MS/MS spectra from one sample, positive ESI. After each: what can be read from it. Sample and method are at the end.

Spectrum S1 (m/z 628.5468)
594.520;24.4 593.514;100.0[C37H69O5+] 413.947;4.7 344.316;15.6[C20H42NO3+] 342.309;4.8 341.305;90.2[C21H41O3+] 327.254;21.7[C19H35O4+] 311.295;22.3[C20H39O2+] 235.208;5.0[C16H27O+] 217.195;8.7[C16H25+] 137.133;4.3[C10H17+] 123.117;18.2[C9H15+] 111.117;4.3[C8H15+] 109.102;30.1[C8H13+] 97.102;14.4[C7H13+] 95.086;57.9[C7H11+] 91.932;13.6 89.060;5.4 85.102;14.3[C6H13+] 83.086;8.6[C6H11+] 81.071;43.8[C6H9+] 73.029;8.3[C3H5O2+] 71.086;28.3[C5H11+] 69.071;17.3[C5H9+] 67.055;27.6[C5H7+] 59.061;4.7 57.071;33.0[C4H9+]
Which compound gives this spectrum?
Best ion formula, uncertain: C37H74NO6+. Elutes at 768 s.

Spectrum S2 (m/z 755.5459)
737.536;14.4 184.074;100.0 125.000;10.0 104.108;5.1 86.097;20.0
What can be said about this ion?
Neutral losses: H2O to 737.536. Fragments with one fitting formula: 104.108 C5H14NO+, 86.097 C5H12N+. Elutes at 771 s.

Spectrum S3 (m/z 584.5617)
584.562;100.0[C36H74NO4+ (precursor)] 328.319;7.1 312.299;7.8 311.295;53.5[C20H39O2+] 301.294;5.9 300.290;41.6[C18H38NO2+] 283.263;12.3[C18H35O2+] 256.264;5.1[C16H34NO+] 146.118;7.0[C7H16NO2+] 132.102;5.5[C6H14NO2+] 91.929;4.1 88.113;10.2[C5H14N+] 85.102;4.6[C6H13+] 73.029;4.8[C3H5O2+] 71.086;6.6[C5H11+] 70.066;6.6[C4H8N+] 64.952;4.4 57.071;5.2[C4H9+]
Annotation?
Likely formula C36H73NO4 ([M+H]+, ion C36H74NO4+). Confidence 0.80. Elutes at 772 s.

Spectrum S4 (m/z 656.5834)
622.544;19.6[C38H72NO5+] 621.546;100.0[C39H73O5+] 355.285;47.5[C21H39O4+] 342.309;7.5 341.305;78.5[C21H41O3+] 299.261;9.7[C18H35O3+] 149.134;4.3[C11H17+] 123.117;8.8[C9H15+] 111.118;7.7[C8H15+] 109.102;18.4[C8H13+] 99.081;12.4[C6H11O+] 97.102;21.6[C7H13+] 95.086;38.1[C7H11+] 91.931;18.5 85.102;13.4[C6H13+] 83.086;24.3[C6H11+] 81.071;21.2[C6H9+] 71.086;42.4[C5H11+] 69.071;21.6[C5H9+] 69.062;4.3 67.055;11.4[C5H7+] 57.071;20.3[C4H9+] 57.035;4.1[C3H5O+]
Identity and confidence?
Best ion formula, uncertain: C39H78NO6+. Elutes at 772 s.

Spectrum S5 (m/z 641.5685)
623.555;4.4 606.556;33.0 605.551;100.0[C39H73O4+] 342.308;4.2 341.305;29.0[C21H41O3+] 339.289;25.0[C21H39O3+] 123.117;7.2[C9H15+] 121.102;4.0[C9H13+] 109.102;21.2[C8H13+] 97.102;14.9[C7H13+] 95.086;36.3[C7H11+] 91.929;4.6 85.102;17.4[C6H13+] 83.086;25.2[C6H11+] 81.071;25.4[C6H9+] 73.029;4.4[C3H5O2+] 71.086;23.1[C5H11+] 69.071;18.5[C5H9+] 67.055;16.2[C5H7+] 57.071;18.0[C4H9+] 55.055;7.4[C4H7+]
Annotation?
Best ion formula, uncertain: C39H77O6+. Elutes at 773 s.

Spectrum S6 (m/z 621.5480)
621.548;100.0[C39H73O5+ (precursor)] 444.189;5.1 299.258;7.4[C18H35O3+] 192.910;5.3 123.117;5.3[C9H15+] 116.037;4.8 111.081;5.5[C7H11O+] 109.102;12.0[C8H13+] 99.081;7.7[C6H11O+] 97.102;9.4[C7H13+] 95.086;30.1[C7H11+] 93.071;5.4[C7H9+] 91.933;31.5 85.102;7.8[C6H13+] 84.100;4.6 83.086;21.4[C6H11+] 81.071;32.4[C6H9+] 71.086;37.4[C5H11+] 69.071;26.9[C5H9+] 67.055;18.8[C5H7+] 65.004;5.1 57.985;4.2 57.071;22.9[C4H9+] 55.055;6.1[C4H7+]
Best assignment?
Best ion formula, uncertain: C39H73O5+. Elutes at 774 s.

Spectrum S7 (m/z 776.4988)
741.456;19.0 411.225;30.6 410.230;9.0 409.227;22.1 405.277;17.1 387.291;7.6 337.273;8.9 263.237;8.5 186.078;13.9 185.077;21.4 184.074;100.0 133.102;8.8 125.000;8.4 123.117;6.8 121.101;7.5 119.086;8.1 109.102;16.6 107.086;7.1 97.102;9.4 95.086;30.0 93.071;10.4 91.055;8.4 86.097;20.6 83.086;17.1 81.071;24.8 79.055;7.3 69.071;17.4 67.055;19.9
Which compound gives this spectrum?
Fragments with one fitting formula: 133.102 C10H13+, 123.117 C9H15+, 121.101 C9H13+, 119.086 C9H11+, 109.102 C8H13+, 107.086 C8H11+, 97.102 C7H13+, 95.086 C7H11+, 93.071 C7H9+, 91.055 C7H7+, 86.097 C5H12N+, 83.086 C6H11+, 81.071 C6H9+, 79.055 C6H7+, 69.071 C5H9+, 67.055 C5H7+. Elutes at 778 s.

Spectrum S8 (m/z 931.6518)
185.078;5.5 184.074;100.0[C5H15NO4P+] 125.000;11.8[C2H6O4P+] 86.097;19.6[C5H12N+]
Which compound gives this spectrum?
Best ion formula, uncertain: C53H92N2O9P+. Confidence 0.66. Elutes at 779 s.

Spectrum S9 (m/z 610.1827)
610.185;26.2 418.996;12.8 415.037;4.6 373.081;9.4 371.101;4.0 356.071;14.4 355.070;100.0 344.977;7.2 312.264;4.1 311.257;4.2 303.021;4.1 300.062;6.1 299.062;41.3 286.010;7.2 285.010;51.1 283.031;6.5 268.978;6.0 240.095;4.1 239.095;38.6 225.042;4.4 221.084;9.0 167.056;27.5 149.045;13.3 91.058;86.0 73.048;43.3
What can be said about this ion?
Reads as siloxane background ion. Confidence 0.95. Elutes at 786 s.

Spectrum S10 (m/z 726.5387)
586.528;14.2 585.524;39.4[C39H69O3+] 390.278;32.8 364.260;7.1[C18H39NO4P+] 363.291;28.5[C23H39O3+] 338.277;8.0 337.274;100.0[C21H37O3+] 292.300;6.2[C20H38N+] 121.102;5.3[C9H13+] 119.086;5.8[C9H11+] 109.102;14.9[C8H13+] 107.086;8.1[C8H11+] 95.086;39.7[C7H11+] 93.071;20.6[C7H9+] 91.934;16.3 91.928;5.5 91.055;15.6[C7H7+] 88.113;36.1[C5H14N+] 85.102;17.1[C6H13+] 83.086;7.5[C6H11+] 81.071;49.8[C6H9+] 79.055;13.5[C6H7+] 71.086;21.0[C5H11+] 69.071;20.6[C5H9+] 67.055;32.0[C5H7+] 57.071;25.0[C4H9+] 57.034;13.5[C3H5O+] 55.055;5.9[C4H7+]
Which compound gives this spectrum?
Probably PE O-36:4, C41H76NO7P, as [M+H]+. Confidence 0.87. Elutes at 786 s.

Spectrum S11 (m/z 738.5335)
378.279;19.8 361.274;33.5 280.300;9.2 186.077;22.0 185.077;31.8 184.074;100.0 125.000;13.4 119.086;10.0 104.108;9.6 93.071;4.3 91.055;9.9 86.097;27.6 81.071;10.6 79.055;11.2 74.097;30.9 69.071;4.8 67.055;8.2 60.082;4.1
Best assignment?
Fragments with one fitting formula: 119.086 C9H11+, 104.108 C5H14NO+, 91.055 C7H7+, 86.097 C5H12N+, 81.071 C6H9+, 79.055 C6H7+, 74.097 C4H12N+, 67.055 C5H7+. Elutes at 789 s.

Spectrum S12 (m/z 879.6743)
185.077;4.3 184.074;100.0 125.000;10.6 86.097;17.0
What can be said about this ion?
Best ion formula, uncertain: C51H93NO8P+. The selected precursor is its M+1 isotope peak. Confidence 0.52. Elutes at 790 s.

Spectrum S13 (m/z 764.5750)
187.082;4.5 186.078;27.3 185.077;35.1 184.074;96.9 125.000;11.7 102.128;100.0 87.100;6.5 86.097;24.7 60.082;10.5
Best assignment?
Fragments with one fitting formula: 102.128 C6H16N+, 86.097 C5H12N+, 60.082 C3H10N+. Elutes at 792 s.

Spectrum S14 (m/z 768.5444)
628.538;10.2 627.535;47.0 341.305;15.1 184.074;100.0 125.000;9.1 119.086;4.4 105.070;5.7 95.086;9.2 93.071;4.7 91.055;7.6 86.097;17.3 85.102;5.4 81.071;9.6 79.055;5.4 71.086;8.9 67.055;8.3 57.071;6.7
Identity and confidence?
Fragments with one fitting formula: 105.070 C8H9+, 95.086 C7H11+, 91.055 C7H7+, 86.097 C5H12N+, 85.102 C6H13+, 81.071 C6H9+, 79.055 C6H7+, 71.086 C5H11+, 67.055 C5H7+, 57.071 C4H9+. Elutes at 794 s.

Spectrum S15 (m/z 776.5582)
635.541;5.7 522.356;6.9[C26H53NO7P+] 393.297;4.4 392.293;31.4[C20H43NO4P+] 386.277;11.0 385.274;72.4 307.299;4.4[C21H39O+] 294.316;10.6[C20H40N+] 185.077;11.9 184.074;100.0[C5H15NO4P+] 145.101;4.7[C11H13+] 131.086;8.1[C10H11+] 125.000;9.9[C2H6O4P+] 121.102;5.4[C9H13+] 119.086;6.9[C9H11+] 117.070;6.2[C9H9+] 109.102;4.4[C8H13+] 107.086;7.3[C8H11+] 105.070;10.6[C8H9+] 95.086;11.1[C7H11+] 93.071;16.5[C7H9+] 91.055;17.0[C7H7+] 86.097;16.0[C5H12N+] 81.071;12.8[C6H9+] 79.055;15.7[C6H7+] 69.071;5.5[C5H9+] 67.055;16.8[C5H7+]
Identity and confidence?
Best ion formula, uncertain: C45H79NO7P+. Confidence 0.85. Elutes at 794 s.

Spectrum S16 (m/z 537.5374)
537.537;20.7[C34H69N2O2+ (precursor)] 299.306;14.8[C18H39N2O+] 283.283;9.6 282.279;100.0[C18H36NO+] 281.296;24.4[C18H37N2+]
Best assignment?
Tentatively N-[2-(hexadecanoylamino)ethyl]hexadecanamide, CCCCCCCCCCCCCCCC(=O)NCCNC(=O)CCCCCCCCCCCCCCC or a related isomer (C34H68N2O2, [M+H]+). Confidence 0.68. Elutes at 795 s.
Chance of each structure for C34H68N2O2 [M+H]+: N-[2-(hexadecanoylamino)ethyl]hexadecanamide, CCCCCCCCCCCCCCCC(=O)NCCNC(=O)CCCCCCCCCCCCCCC (0.68); none of these (0.32)

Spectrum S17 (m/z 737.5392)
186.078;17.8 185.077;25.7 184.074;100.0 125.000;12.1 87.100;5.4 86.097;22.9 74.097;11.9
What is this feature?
Fragments with one fitting formula: 86.097 C5H12N+, 74.097 C4H12N+. Elutes at 796 s.

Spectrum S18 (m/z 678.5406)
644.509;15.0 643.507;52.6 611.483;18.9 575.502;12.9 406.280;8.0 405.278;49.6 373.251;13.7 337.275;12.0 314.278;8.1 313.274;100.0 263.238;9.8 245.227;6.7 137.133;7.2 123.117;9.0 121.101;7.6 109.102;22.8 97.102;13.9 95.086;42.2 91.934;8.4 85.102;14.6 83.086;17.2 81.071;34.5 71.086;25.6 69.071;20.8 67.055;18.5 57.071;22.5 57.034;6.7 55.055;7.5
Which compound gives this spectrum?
Neutral losses: H2O + NH3 to 643.507. Fragments with one fitting formula: 137.133 C10H17+, 123.117 C9H15+, 109.102 C8H13+, 97.102 C7H13+, 95.086 C7H11+, 85.102 C6H13+, 83.086 C6H11+, 81.071 C6H9+, 71.086 C5H11+, 69.071 C5H9+, 67.055 C5H7+, 57.071 C4H9+, 57.034 C3H5O+, 55.055 C4H7+. Tentative formulas, best first: C44H72NO4+ 0.11. Elutes at 796 s.

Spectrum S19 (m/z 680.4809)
664.456;20.2 663.454;67.4[C42H64O4P+] 645.507;30.6 644.509;12.3 613.479;9.0[C39H66O3P+] 607.394;32.2[C38H56O4P+] 552.333;10.0 551.329;39.3[C34H48O4P+] 496.270;12.2 495.267;100.0[C30H40O4P+] 440.207;8.9 439.204;50.5[C26H32O4P+] 407.275;22.6 406.281;12.4 383.142;49.0[C22H24O4P+] 327.077;30.7[C18H16O4P+] 314.277;18.1 313.274;59.2 123.117;9.0[C9H15+] 109.102;14.4[C8H13+] 95.086;34.5[C7H11+] 91.931;13.7 83.086;13.3[C6H11+] 81.070;20.8[C6H9+] 71.086;24.1[C5H11+] 69.071;11.1[C5H9+] 67.055;9.4[C5H7+] 57.071;24.8[C4H9+]
Best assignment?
Best ion formula, uncertain: C42H67NO4P+. Confidence 0.56. Elutes at 797 s.

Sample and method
Organism: Homo sapiens
Instrument: Q-Exactive
Preparation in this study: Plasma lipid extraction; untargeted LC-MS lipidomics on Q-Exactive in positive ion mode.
Method: positive mode LC-MS, Q-Exactive
Material: plasma
Clinical group: early-stage lung cancer
Study: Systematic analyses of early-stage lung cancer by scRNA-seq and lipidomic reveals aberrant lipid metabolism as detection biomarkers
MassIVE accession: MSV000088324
